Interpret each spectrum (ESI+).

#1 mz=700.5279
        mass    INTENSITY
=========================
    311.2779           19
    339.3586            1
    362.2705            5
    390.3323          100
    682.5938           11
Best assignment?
The ion is C39H75NO7P+. A better scan would help confirm this. RT = 20.4 min

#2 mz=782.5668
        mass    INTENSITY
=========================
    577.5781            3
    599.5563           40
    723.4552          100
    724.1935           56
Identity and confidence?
Ion formula probably C42H82NNaO8P+. A better scan would help confirm this. Much of the strong signal is not assigned to this ion. RT = 20.5 min

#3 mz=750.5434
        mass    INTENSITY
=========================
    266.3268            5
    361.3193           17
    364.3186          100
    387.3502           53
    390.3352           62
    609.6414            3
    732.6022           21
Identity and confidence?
Ion formula probably C43H77NO7P+. A better scan would help confirm this. RT = 20.5 min

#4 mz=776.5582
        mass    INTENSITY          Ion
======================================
    198.0742            1
    292.3004            2
    387.3394           42
    390.3155          100   C28H40N+
    391.1891            1
    510.3918            1
    591.7252            2
    635.6093            3
    758.6340           12
Which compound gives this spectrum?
The ion is C45H79NO7P+. Likely class: Glycerophospholipids. A better scan would help confirm this. (p = 0.96). RT = 20.5 min

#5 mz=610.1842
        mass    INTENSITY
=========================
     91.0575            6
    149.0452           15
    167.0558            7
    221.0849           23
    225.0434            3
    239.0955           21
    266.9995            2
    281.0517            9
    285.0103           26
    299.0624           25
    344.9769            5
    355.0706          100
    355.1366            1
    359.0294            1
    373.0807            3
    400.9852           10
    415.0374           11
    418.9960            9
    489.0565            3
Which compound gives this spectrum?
Reads as siloxane background ion. (p = 0.95). RT = 20.6 min

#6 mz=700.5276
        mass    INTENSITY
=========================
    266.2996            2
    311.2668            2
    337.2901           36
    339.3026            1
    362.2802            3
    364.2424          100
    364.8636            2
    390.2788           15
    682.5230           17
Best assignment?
The ion is C39H75NO7P+. A better scan would help confirm this. RT = 20.6 min

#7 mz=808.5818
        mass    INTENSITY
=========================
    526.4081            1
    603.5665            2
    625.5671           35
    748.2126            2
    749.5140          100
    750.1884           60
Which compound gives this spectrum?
Ion formula probably C44H84NNaO8P+. A better scan would help confirm this. RT = 20.7 min

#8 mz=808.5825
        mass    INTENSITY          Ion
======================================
    146.9821           78 C2H5NaO4P+
    184.0736            5
    265.2532            2
    467.2542            5 C23H41NaO6P+
    504.3451            2
    526.3271            2
    603.5359           36  C39H71O4+
    625.5178          100
    749.5106           72 C41H75NaO8P+
    808.5840           47 C44H84NNaO8P+ precursor
Annotation?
Ion formula probably C44H84NNaO8P+. (p = 0.64). RT = 20.9 min

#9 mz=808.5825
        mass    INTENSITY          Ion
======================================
    603.5580            1
    625.5659           21 C37H79NaO3P+
    749.5750          100 C44H80NO6P+•
    750.2120           40
Which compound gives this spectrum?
Probably PC 36:2, C44H84NO8P, as [M+Na]+. A better scan would help confirm this. (p = 0.71). RT = 20.9 min

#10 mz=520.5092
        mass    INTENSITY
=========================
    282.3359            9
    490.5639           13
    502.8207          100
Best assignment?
The ion is C34H66NO2+. A better scan would help confirm this. Much of the strong signal is not assigned to this ion. RT = 20.9 min

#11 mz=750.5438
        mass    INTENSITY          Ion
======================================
     91.0546            1
     93.0702            1
     95.0858            1
    107.0857            1
    117.0699            1
    119.0855            2
    121.1020            1
    124.9999            1
    129.0546            1
    131.0857            1
    133.1011            1
    146.9817            2
    159.1170            1
    184.0451            1
    184.0484            1
    184.0735          100 C5H15NO4P+
    185.0771           25
    186.0780           10
    294.3152            3
    359.2586           12  C23H35O3+
    392.2929            4
What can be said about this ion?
Ion formula probably C43H77NO7P+. Likely class: Glycerophospholipids. (p = 0.82). RT = 20.9 min

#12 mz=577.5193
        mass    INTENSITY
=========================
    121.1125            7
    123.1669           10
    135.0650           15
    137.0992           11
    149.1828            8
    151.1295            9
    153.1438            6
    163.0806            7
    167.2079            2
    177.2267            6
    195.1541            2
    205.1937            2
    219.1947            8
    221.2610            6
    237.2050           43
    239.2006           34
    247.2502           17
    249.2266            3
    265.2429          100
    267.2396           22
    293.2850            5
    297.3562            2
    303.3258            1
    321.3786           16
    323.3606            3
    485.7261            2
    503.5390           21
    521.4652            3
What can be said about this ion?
Ion formula probably C37H69O4+. Much of the strong signal is not assigned to this ion. RT = 21.1 min

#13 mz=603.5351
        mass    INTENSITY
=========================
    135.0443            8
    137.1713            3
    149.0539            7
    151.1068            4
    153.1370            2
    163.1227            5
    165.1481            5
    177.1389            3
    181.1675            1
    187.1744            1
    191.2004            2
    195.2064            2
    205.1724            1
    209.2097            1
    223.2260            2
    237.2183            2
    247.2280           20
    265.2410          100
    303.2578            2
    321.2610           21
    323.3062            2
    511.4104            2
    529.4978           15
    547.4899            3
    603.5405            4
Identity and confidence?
Ion formula probably C39H71O4+. Much of the strong signal is not assigned to this ion. RT = 21.1 min

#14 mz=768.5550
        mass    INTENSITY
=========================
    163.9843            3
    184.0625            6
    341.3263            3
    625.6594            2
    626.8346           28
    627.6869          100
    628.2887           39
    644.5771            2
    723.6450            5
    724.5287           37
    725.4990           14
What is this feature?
Ion formula probably C43H79NO8P+. Much of the strong signal is not assigned to this ion. RT = 21.1 min

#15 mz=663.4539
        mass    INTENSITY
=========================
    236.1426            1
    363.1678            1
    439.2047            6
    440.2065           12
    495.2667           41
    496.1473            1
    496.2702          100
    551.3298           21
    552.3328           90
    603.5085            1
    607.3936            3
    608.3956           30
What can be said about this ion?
[M+H]+ of C42H63O4P, probably Tris(2,4-di-tert-butylphenyl)phosphate, CC(C)(C)c1ccc(OP(=O)(Oc2ccc(C(C)(C)C)cc2C(C)(C)C)Oc2ccc(C(C)(C)C)cc2C(C)(C)C)c(C(C)(C)C)c1. RT = 21.3 min

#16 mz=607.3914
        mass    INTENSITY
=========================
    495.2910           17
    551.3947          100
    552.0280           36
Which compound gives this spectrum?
Ion formula probably C38H56O4P+. A better scan would help confirm this. Much of the strong signal is not assigned to this ion. RT = 21.4 min

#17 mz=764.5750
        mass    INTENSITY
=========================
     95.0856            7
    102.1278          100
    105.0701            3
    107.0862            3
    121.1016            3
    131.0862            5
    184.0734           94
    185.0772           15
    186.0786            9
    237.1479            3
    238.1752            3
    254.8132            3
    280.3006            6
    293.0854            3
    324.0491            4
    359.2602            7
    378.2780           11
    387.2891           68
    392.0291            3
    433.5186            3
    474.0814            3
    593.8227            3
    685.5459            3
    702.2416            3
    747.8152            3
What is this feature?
Fragments with one fitting formula: 102.1278 C6H16N+, 95.0856 C7H11+. RT = 21.4 min

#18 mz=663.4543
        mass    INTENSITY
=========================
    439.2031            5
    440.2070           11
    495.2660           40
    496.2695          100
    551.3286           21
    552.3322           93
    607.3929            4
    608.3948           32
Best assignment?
[M+H]+ of C42H63O4P, probably Tris(2,4-di-tert-butylphenyl)phosphate, CC(C)(C)c1ccc(OP(=O)(Oc2ccc(C(C)(C)C)cc2C(C)(C)C)Oc2ccc(C(C)(C)C)cc2C(C)(C)C)c(C(C)(C)C)c1. RT = 21.4 min

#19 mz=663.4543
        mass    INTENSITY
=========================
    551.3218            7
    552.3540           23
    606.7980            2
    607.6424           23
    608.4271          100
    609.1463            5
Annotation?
The ion is C42H64O4P+. A better scan would help confirm this. RT = 21.4 min

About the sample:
Source: Homo sapiens
Mass spectrometer: LTQ Orbitrap Velos
Material: cells
Treatment: empty vector control (PLVX)
Time: 48 h
Strain: HEK293T
Study: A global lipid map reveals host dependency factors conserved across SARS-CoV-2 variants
